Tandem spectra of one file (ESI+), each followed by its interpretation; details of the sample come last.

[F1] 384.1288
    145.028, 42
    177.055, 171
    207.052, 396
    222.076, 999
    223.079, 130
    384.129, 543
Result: C17H22NO9+; most likely C17H21NO9 as [M+H]+. No structure assigned. (p = 0.84). Eluted at 93 s.
Peak formulas, by exact mass: 145.028 C9H5O2+; 177.055 C10H9O3+; 222.076 C11H12NO4+ (loss of C6H10O5); 384.129 precursor

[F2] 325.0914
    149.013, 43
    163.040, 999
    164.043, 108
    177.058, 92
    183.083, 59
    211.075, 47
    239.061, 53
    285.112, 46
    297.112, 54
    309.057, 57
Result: C15H17O8+; most likely C15H16O8 as [M+H]+. No structure assigned. This scan alone may not settle the call. (p = 0.75). Eluted at 95 s.
Peak formulas, by exact mass: 163.040 C9H7O3+ (loss of C6H10O5); 211.075 C14H11O2+ (loss of CH6O6); 309.057 C14H13O8+ (loss of CH4)

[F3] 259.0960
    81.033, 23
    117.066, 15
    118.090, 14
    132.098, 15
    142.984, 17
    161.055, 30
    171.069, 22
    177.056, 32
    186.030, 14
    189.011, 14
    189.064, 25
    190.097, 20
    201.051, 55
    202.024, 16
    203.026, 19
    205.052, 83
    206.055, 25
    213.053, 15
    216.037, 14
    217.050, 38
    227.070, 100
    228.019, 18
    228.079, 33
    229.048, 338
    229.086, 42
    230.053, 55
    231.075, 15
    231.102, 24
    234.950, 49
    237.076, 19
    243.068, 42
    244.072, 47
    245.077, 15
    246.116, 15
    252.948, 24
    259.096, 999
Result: C15H15O4+; most likely C15H14O4 as [M+H]+. No structure assigned. (p = 0.85). Eluted at 92 s.
Possible structures for C15H14O4 [M+H]+ (probability): Xanthoxyletin, COc1c2c(cc3oc(=O)ccc13)OC(C)(C)C=C2 (0.24); 5-Methoxyseselin, COc1cc2c(c3oc(=O)ccc13)C=CC(C)(C)O2 (0.07); other (0.69)
Peak formulas, by exact mass: 81.033 C5H5O+ (loss of C10H10O3); 177.056 C10H9O3+ (loss of C5H6O); 213.053 C13H9O3+ (loss of C2H6O); 217.050 C12H9O4+ (loss of C3H6); 227.070 C14H11O3+ (loss of CH4O); 229.048 C13H9O4+ (loss of C2H6); 229.086 C14H13O3+ (loss of CH2O); 231.102 C14H15O3+ (loss of CO); 259.096 precursor

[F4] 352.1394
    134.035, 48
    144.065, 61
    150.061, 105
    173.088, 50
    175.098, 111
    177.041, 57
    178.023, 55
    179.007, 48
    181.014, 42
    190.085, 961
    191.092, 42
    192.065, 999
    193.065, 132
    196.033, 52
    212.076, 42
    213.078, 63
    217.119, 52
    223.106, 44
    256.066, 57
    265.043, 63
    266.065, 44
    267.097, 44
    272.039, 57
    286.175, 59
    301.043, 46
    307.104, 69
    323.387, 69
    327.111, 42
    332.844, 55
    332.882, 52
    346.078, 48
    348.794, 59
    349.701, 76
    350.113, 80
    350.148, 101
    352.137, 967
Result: C17H22NO7+; most likely C17H21NO7 as [M+H]+. No structure assigned. This scan alone may not settle the call. (p = 0.89). Eluted at 96 s.
Possible structures for C17H21NO7 [M+H]+ (probability): Cn1c(=O)cc(COC2OC(CO)C(O)C(O)C2O)c2ccccc21 (in silico) (0.07); Cn1c(COC2OC(CO)C(O)C(O)C2O)cc(=O)c2ccccc21 (in silico) (0.06); other (0.87)
Peak formulas, by exact mass: 144.065 C6H10NO3+; 181.014 C8H5O5+ (loss of C9H17NO2); 190.085 C11H12NO2+ (loss of C6H10O5); 192.065 C10H10NO3+ (loss of C7H12O4); 193.065 C14H9O+ (loss of C3H13NO6); 212.076 C6H14NO7+ (loss of C11H8); 266.065 C12H12NO6+ (loss of C5H10O); 352.137 precursor

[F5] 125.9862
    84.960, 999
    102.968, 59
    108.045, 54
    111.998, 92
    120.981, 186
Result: Likely calcium adduct ion: CaC3H4NO2+. (p = 0.65). Eluted at 95 s.

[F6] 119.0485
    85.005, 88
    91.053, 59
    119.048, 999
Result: The ion is C8H7O+. This scan alone may not settle the call. Eluted at 92 s.

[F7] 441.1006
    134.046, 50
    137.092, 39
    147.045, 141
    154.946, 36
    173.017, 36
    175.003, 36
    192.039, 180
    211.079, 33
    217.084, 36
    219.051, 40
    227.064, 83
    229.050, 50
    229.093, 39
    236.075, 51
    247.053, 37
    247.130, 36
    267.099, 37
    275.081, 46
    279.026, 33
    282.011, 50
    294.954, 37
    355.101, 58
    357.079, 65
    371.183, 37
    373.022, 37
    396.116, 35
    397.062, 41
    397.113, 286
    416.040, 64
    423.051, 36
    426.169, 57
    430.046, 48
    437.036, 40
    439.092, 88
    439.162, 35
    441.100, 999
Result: Best ion formula, uncertain: C17H22NaO12+. This scan alone may not settle the call. Eluted at 94 s.

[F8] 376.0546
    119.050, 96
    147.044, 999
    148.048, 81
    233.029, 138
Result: Ranked ion formulas (unconfirmed): C12H15N3O9P+ 0.28. Eluted at 92 s.

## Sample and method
Source: Citrus sinensis
MS platform: maXis 4G
Preparation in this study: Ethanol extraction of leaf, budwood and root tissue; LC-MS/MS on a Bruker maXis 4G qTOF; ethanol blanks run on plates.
Sample: disease rating: 2; extract: ethanol; genotype: rootstock 897 (Cleo x Flying Dragon Trifoliate); strain: Ruby Red scion; health: Survivor; material: Roots; setting: orchard grove
Title: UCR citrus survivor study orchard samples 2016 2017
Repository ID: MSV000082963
